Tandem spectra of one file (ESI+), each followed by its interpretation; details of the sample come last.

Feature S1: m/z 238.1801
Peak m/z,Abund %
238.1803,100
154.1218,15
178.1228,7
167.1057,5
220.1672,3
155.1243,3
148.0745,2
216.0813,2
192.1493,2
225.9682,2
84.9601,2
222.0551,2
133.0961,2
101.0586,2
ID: Ion formula probably C14H24NO2+. Estimated probability 0.89. Retention time: 4.4 min.
Peaks:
m/z 238.1803 C14H24NO2+ (precursor)
m/z 178.1228 C11H16NO+ (loss of C3H8O)
m/z 167.1057 C10H15O2+ (loss of C4H9N)
m/z 154.1218 C9H16NO+ (loss of C5H8O)
m/z 101.0586 C5H9O2+

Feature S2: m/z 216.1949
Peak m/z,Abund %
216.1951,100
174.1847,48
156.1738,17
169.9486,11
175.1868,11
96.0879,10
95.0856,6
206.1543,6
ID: Ion C12H26NO2+, likely [M+H]+ of C12H25NO2; structure open. A better scan would help confirm this. Estimated probability 0.72. Retention time: 4.4 min.
Peaks:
m/z 216.1951 C12H26NO2+ (precursor)
m/z 174.1847 C10H24NO+ (loss of C2H2O)
m/z 156.1738 C10H22N+ (loss of C2H4O2)
m/z 95.0856 C7H11+

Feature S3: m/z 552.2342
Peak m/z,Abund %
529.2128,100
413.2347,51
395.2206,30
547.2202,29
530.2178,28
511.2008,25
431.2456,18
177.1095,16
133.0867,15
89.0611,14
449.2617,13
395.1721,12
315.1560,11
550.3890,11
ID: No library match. No formula scored well. Retention time: 4.4 min.

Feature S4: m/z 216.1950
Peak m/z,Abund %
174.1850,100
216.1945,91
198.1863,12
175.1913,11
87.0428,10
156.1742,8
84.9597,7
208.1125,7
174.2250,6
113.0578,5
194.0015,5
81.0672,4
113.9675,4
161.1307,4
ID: Ion C12H26NO2+, likely [M+H]+ of C12H25NO2; structure open. A better scan would help confirm this. Estimated probability 0.90. Retention time: 4.5 min.
Peaks:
m/z 216.1945 C12H26NO2+ (precursor)
m/z 174.1850 C10H24NO+ (loss of C2H2O)
m/z 156.1742 C10H22N+ (loss of C2H4O2)
Chance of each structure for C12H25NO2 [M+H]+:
CC(=O)NCCCCCCCCCCO (in silico) 0.09
CCCCCCCCN(CCO)C(C)=O (in silico) 0.05
other 0.86

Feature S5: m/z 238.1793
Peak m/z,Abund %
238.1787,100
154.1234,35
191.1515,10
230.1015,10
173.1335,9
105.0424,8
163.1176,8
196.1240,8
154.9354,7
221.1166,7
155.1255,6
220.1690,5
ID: Ion formula probably C14H24NO2+. A better scan would help confirm this. Retention time: 4.5 min.

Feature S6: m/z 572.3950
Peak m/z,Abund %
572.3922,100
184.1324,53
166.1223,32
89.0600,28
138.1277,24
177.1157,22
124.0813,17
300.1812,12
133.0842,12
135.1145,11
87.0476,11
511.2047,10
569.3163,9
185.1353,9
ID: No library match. No formula scored well. By mass alone: 166.1223 C10H16NO+, 138.1277 C9H16N+, 89.0600 C4H9O2+. Often a marker: 89.0600 (polyethylene glycol unit); isomers are possible. Retention time: 4.5 min.

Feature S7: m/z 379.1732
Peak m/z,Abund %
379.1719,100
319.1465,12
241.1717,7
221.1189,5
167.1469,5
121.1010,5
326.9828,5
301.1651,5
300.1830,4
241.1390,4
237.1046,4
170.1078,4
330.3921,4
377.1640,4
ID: Ion formula probably C18H28NaO7+. A better scan would help confirm this. Retention time: 4.5 min.

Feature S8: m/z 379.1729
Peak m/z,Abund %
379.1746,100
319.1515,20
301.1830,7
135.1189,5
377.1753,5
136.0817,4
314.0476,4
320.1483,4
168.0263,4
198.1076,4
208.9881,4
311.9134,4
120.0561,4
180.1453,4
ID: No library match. No formula scored well. Precursor loses C2H4O2 to 319.1515. Retention time: 4.5 min.

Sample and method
Source: Homo sapiens
MS platform: maXis impact HD
Run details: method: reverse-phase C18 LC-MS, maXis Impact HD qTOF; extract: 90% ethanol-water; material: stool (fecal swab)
Study: American Gut Phase 1 - Metabolomics
